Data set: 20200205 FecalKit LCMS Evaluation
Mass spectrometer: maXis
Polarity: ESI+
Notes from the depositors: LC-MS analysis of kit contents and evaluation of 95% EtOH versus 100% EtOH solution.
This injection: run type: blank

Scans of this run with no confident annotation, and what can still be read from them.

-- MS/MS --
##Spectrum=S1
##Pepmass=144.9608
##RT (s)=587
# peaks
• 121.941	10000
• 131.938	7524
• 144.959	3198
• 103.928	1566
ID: Likely inorganic or metal-containing ion.

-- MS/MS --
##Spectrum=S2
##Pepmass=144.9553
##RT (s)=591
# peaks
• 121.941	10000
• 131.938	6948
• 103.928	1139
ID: Likely inorganic or metal-containing ion.

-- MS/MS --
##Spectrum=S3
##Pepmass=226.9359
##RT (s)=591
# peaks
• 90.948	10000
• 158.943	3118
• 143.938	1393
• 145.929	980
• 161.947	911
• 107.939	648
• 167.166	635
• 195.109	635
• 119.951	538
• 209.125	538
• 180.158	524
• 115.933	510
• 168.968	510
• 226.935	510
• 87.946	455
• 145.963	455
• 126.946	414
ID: Likely inorganic or metal-containing ion.

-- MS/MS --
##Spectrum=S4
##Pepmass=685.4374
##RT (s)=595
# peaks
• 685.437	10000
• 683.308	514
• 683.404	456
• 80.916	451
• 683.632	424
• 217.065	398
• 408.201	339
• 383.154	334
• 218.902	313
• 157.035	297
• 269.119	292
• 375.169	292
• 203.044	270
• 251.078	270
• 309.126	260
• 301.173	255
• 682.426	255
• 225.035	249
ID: Best ion formula, uncertain: C42H63NaO4P+. Another ion of the same compound would help confirm this.

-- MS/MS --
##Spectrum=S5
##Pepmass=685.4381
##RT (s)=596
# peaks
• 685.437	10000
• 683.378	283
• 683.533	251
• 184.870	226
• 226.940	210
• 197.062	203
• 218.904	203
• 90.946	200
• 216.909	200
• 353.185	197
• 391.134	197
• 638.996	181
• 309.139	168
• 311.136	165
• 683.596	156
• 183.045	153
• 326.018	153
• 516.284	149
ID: Composition C42H63NaO4P+; not identified further. Another ion of the same compound would help confirm this.

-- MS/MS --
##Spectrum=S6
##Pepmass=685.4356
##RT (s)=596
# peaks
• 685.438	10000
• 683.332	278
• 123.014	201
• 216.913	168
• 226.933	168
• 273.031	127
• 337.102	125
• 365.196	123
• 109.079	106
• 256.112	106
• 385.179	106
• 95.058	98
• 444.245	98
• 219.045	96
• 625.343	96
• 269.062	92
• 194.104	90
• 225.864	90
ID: Best ion formula, uncertain: C42H63NaO4P+. Another ion of the same compound would help confirm this.

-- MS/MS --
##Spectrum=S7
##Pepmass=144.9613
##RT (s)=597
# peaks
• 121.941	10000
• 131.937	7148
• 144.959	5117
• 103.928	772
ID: Likely inorganic or metal-containing ion.

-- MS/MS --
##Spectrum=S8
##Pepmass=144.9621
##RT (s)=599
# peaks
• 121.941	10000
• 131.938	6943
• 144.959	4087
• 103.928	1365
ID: Likely inorganic or metal-containing ion.

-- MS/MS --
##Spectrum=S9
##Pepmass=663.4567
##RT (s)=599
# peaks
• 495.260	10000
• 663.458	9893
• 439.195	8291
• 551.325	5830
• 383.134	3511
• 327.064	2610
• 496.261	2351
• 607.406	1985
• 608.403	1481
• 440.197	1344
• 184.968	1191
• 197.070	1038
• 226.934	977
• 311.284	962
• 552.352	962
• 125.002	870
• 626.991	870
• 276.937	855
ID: Composition C42H64O4P+; not identified further. Some main peaks are unassigned, so the spectrum may be mixed.

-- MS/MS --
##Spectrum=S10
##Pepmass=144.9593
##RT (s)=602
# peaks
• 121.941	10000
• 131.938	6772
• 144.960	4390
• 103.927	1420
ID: Likely inorganic or metal-containing ion.

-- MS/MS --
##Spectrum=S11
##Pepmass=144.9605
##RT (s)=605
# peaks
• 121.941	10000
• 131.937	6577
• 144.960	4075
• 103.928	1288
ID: Likely inorganic or metal-containing ion.

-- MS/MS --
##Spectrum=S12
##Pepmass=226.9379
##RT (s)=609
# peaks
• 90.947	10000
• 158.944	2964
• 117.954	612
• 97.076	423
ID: Likely inorganic or metal-containing ion.

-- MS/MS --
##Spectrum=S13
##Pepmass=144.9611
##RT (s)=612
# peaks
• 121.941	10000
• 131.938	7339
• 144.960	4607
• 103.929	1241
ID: Likely inorganic or metal-containing ion.

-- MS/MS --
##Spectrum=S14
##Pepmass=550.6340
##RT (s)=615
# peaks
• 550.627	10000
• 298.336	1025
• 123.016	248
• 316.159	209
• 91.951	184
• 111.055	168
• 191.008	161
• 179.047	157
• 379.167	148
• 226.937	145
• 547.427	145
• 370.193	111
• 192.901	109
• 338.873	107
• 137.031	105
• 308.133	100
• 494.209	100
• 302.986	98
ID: Best ion formula, uncertain: C38H80N+. A better scan would help confirm this.

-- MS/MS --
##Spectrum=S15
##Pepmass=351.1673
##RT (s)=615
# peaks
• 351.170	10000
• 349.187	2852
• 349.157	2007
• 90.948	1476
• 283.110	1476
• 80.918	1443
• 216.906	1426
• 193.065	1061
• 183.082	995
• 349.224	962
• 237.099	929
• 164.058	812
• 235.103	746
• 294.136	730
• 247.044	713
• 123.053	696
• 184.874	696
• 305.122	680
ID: No confident match or formula.

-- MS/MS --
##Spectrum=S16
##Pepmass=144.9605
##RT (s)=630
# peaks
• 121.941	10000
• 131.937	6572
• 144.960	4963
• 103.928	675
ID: Likely inorganic or metal-containing ion.
